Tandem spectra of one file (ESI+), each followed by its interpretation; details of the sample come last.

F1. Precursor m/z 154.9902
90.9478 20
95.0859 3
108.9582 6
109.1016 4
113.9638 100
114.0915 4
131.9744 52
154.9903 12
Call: Reads as iron adduct ion (FeC4H7N2O+). Estimated probability 0.92. RT = 591 s

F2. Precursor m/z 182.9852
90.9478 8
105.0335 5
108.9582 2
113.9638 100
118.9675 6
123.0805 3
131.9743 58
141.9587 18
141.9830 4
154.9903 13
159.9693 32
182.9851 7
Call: Likely inorganic or metal-containing ion. Estimated probability 0.80. RT = 592 s

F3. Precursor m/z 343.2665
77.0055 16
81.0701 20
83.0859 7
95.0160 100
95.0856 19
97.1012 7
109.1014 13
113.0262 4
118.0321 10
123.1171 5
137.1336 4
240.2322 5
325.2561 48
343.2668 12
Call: C20H39O2S+; most likely C20H38O2S as [M+H]+. No structure assigned. Estimated probability 0.75. RT = 592 s.
Assigned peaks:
77.0055: C2H5OS+
81.0701: C6H9+
83.0859: C6H11+
95.0160: C2H7O2S+
95.0856: C7H11+
97.1012: C7H13+
109.1014: C8H13+
123.1171: C9H15+
325.2561: C20H37OS+ (H2O lost)
343.2668: C20H39O2S+ (precursor)
Ranked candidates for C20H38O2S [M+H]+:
18% CCCCCC=CCC=CCCCCCCCCS(=O)CCO (in silico)
82% not listed

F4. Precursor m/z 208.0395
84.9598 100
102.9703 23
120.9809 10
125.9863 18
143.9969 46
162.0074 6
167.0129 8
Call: Reads as calcium adduct ion (CaC7H10N3O2+). Estimated probability 0.80. RT = 594 s

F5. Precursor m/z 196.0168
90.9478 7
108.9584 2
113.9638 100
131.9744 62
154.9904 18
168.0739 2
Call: Likely inorganic or metal-containing ion. Estimated probability 0.80. RT = 595 s

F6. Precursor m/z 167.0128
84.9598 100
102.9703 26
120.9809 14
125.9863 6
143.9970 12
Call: Likely inorganic or metal-containing ion. Estimated probability 0.80. RT = 596 s

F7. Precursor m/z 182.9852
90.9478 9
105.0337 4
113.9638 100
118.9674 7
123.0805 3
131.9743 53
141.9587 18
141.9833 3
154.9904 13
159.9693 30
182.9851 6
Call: Likely inorganic or metal-containing ion. Estimated probability 0.80. RT = 598 s

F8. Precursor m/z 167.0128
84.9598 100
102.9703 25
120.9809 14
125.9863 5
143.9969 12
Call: Likely inorganic or metal-containing ion. Estimated probability 0.80. RT = 601 s

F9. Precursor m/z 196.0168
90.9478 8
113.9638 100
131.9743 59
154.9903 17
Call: Likely inorganic or metal-containing ion. Estimated probability 0.80. RT = 602 s

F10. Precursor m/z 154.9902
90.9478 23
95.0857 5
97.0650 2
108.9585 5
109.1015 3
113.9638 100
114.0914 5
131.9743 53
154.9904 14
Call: Reads as iron adduct ion (FeC4H7N2O+). Estimated probability 0.92. RT = 602 s

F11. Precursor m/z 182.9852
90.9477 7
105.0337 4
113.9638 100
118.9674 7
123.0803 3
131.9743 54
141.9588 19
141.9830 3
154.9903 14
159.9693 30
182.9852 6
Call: Likely inorganic or metal-containing ion. Estimated probability 0.80. RT = 603 s

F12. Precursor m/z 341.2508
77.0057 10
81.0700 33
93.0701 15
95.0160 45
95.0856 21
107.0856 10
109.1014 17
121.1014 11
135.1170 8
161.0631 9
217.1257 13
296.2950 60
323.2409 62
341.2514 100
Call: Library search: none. No confident formula. Precursor loses H2O to 323.2409. RT = 603 s

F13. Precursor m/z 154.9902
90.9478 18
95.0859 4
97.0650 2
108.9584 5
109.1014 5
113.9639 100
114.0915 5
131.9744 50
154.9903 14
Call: Reads as iron adduct ion (FeC4H7N2O+). Estimated probability 0.92. RT = 607 s

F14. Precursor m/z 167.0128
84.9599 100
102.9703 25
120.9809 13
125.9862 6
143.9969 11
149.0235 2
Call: Likely inorganic or metal-containing ion. Estimated probability 0.80. RT = 608 s

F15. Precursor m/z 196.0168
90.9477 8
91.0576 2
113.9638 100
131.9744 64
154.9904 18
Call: Likely inorganic or metal-containing ion. Estimated probability 0.80. RT = 608 s

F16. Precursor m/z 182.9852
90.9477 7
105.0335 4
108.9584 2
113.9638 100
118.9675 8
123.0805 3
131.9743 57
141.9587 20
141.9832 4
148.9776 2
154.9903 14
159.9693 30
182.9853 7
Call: Likely inorganic or metal-containing ion. Estimated probability 0.80. RT = 609 s

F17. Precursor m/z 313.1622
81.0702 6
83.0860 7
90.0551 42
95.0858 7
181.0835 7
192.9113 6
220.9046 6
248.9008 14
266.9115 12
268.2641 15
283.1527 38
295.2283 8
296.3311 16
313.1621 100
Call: Best ion formula, uncertain: C14H26NaO6+. Another ion of the same compound would help confirm this. RT = 612 s

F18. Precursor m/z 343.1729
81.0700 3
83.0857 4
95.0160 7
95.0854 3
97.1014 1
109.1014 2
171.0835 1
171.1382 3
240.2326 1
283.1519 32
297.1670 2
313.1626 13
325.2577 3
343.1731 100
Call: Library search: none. Tentative formulas, best first: C21H27O2S+ (score 0.62, explains 77%); C15H28NaO7+ (score 0.17, explains 64%). If C21H27O2S+: fragments: 313.1626 C20H25OS+, 297.1670 C20H25S+, 283.1519 C19H23S+, 171.1382 C10H19O2+, 109.1014 C8H13+, 97.1014 C7H13+, 95.0854 C7H11+, 95.0160 C2H7O2S+, 83.0857 C6H11+, 81.0700 C6H9+. Precursor loses CH2O to 313.1626, C2H4O2 to 283.1519. RT = 613 s

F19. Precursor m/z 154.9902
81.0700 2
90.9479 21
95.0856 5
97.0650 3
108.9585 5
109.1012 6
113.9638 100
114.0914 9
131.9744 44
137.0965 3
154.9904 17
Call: Reads as iron adduct ion (FeC4H7N2O+). Estimated probability 0.92. RT = 613 s

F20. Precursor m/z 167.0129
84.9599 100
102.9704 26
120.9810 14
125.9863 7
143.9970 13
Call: Likely inorganic or metal-containing ion. Estimated probability 0.80. RT = 613 s

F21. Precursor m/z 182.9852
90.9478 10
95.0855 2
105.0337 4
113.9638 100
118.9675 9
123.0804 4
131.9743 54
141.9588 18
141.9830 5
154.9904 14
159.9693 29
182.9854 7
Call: Likely inorganic or metal-containing ion. Estimated probability 0.80. RT = 616 s

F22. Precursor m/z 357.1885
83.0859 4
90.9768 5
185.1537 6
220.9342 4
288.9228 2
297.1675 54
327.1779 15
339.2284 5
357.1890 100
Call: C16H30NaO7+; most likely C16H30O7 as [M+Na]+. No structure assigned. Estimated probability 0.74. RT = 618 s.
Assigned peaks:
83.0859: C6H11+
185.1537: C11H21O2+
297.1675: C14H26NaO5+ (C2H4O2 lost)
327.1779: C15H28NaO6+ (CH2O lost)
357.1890: C16H30NaO7+ (precursor)

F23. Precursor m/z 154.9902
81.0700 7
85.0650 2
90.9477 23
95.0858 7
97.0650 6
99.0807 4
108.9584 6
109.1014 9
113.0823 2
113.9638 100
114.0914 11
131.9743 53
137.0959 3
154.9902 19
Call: Reads as iron adduct ion (FeC4H7N2O+). Estimated probability 0.92. RT = 619 s

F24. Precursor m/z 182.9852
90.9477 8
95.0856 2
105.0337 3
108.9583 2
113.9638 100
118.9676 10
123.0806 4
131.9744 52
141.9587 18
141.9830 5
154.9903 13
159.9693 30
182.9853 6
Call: Likely inorganic or metal-containing ion. Estimated probability 0.80. RT = 622 s

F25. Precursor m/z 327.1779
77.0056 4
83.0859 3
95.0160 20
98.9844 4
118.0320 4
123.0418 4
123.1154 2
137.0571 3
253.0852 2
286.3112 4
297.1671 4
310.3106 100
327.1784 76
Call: Best ion formula, uncertain: C15H28NaO6+. A better scan would help confirm this. RT = 623 s

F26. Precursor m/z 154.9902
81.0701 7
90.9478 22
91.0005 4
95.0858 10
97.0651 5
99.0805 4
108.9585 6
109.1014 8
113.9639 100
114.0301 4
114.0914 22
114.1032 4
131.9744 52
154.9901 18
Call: Reads as iron adduct ion (FeC4H7N2O+). Estimated probability 0.92. RT = 625 s

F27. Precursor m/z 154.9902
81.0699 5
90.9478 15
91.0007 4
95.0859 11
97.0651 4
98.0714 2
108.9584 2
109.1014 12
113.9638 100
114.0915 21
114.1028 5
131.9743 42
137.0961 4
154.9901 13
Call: Reads as iron adduct ion (FeC4H7N2O+). Estimated probability 0.92. RT = 630 s

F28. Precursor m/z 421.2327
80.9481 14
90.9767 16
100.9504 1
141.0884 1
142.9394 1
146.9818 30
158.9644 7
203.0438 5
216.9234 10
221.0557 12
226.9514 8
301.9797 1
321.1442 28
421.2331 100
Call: Likely Tri(butoxyethyl)phosphate, CCCCOCCOP(=O)(OCCOCCCC)OCCOCCCC (C18H39O7P, [M+Na]+). Likely class: Organic phosphoric acids and derivatives. Estimated probability 0.88. RT = 633 s.
Assigned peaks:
146.9818: C2H5NaO4P+
203.0438: C6H13NaO4P+
221.0557: C6H15NaO5P+
321.1442: C12H27NaO6P+
421.2331: C18H39NaO7P+ (precursor)
Ranked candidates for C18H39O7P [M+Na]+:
88% Tri(butoxyethyl)phosphate, CCCCOCCOP(=O)(OCCOCCCC)OCCOCCCC
12% not listed

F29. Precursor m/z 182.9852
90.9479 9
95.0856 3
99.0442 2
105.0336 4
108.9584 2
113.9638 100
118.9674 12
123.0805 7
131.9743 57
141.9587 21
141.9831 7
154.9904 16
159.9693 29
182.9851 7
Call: Likely inorganic or metal-containing ion. A better scan would help confirm this. Estimated probability 0.78. RT = 633 s

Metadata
Acquired on: Q Exactive
Run details: run type: blank
Dataset: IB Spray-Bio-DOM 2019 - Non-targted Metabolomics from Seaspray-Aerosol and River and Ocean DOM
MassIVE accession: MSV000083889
